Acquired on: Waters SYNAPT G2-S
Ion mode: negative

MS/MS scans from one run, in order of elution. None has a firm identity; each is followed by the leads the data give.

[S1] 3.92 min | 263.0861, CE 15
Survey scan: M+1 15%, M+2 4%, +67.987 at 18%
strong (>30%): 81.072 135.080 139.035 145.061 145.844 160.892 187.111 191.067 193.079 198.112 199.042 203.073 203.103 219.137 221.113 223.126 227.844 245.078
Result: Unassigned.

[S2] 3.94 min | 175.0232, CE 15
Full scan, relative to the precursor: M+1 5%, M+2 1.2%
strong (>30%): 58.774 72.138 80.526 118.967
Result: Best ion formula, uncertain: C6H7O6-. This scan alone may not settle the call. Much of the strong signal is not assigned to this ion.

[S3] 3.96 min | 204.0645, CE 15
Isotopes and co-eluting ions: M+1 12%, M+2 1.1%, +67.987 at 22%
strong (>30%): 93.033 [C6H5O-] 130.065 160.077 [C10H10NO- (CO2 lost)] 164.071
medium (5-30%): 66.907 103.055 [C8H7-] 104.058 115.055 [C9H7- (C2H3NO3 lost)] 118.063 121.027 123.044 [C7H7O2- (C4H3NO lost)] 123.933 131.051 [C9H7O- (C2H3NO2 lost)] 133.109 161.079 166.067 186.847 197.964
Result: The ion is C11H10NO3-. This scan alone may not settle the call.

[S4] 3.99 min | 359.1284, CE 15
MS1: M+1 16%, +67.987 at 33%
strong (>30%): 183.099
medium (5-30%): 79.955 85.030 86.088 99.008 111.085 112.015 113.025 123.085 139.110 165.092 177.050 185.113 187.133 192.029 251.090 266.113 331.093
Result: No confident match or formula.

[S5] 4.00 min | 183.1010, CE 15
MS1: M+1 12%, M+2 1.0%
strong (>30%): 107.050 [C7H7O- (C3H8O2 lost)]
medium (5-30%): 125.095 125.102 148.900
Result: The ion is C10H15O3-. This scan alone may not settle the call.
Chance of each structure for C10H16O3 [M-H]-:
- CC1C(C(=O)O)CCC2OCCC21: 0.08
- CC1COC2CCCC(C(=O)O)C12: 0.05
- 3-(1-methyl-2-oxocyclohexyl)propanoic acid, CC1(CCC(=O)O)CCCCC1=O: 0.04
- 2-hydroxy-4-isopropenylcyclohexanecarboxylic acid, C=C(C)C1CCC(C(=O)O)C(O)C1: 0.04
- not listed: 0.79

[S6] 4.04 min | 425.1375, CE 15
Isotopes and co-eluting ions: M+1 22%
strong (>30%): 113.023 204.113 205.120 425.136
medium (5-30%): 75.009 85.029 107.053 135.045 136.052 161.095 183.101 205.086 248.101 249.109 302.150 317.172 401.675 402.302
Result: Unknown.

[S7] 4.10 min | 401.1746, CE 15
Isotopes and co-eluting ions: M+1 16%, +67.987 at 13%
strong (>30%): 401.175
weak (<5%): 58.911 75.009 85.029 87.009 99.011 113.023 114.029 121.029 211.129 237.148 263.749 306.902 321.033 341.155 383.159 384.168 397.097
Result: Mass differences fit C2H4O2 to 341.155.

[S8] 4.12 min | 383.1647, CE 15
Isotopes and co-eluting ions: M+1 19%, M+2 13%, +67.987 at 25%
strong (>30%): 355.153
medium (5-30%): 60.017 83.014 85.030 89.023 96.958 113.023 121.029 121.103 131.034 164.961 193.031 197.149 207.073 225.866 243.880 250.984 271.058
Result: Not annotated.
